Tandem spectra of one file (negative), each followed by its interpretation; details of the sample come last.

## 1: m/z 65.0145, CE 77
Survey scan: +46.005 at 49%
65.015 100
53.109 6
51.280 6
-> The ion is C3HN2-. A better scan would help confirm this. RT = 717 s

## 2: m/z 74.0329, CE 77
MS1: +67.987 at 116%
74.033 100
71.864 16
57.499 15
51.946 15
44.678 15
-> Tentative composition C3H5O2-. The selected precursor is its M+1 isotope peak. RT = 717 s

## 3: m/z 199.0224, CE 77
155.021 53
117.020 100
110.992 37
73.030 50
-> Tentative composition C6H8NaO6-. This ion alone may not settle the call. Estimated probability 0.69. RT = 717 s.
Fragment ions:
- m/z 73.030 C3H5O2-
- m/z 117.020 C4H5O4- (loss of C2H3NaO2)

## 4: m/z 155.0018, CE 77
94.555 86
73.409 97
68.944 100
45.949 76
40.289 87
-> Tentative composition C3H7O5S-. A better scan would help confirm this. Much of the strong signal is not assigned to this ion. RT = 718 s

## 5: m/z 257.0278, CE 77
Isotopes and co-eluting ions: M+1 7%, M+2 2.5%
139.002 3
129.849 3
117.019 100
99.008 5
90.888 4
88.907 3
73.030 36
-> No confident match or formula. RT = 718 s

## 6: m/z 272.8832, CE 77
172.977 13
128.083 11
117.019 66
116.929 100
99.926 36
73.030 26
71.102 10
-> Reads as inorganic or metal-containing ion. Estimated probability 0.80. RT = 718 s

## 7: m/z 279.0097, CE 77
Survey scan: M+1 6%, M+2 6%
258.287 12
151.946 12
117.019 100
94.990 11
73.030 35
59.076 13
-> Formula candidates: C9H12O6PS-, score 0.33. RT = 718 s

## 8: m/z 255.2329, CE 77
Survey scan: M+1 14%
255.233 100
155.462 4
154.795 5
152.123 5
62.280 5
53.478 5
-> Tentative composition C16H31O2-. A better scan would help confirm this. RT = 718 s

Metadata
Mass spectrometer: Thermo Orbitrap Exploris 240
Sample: run type: pooled QC; material: Bacterial cells
Title: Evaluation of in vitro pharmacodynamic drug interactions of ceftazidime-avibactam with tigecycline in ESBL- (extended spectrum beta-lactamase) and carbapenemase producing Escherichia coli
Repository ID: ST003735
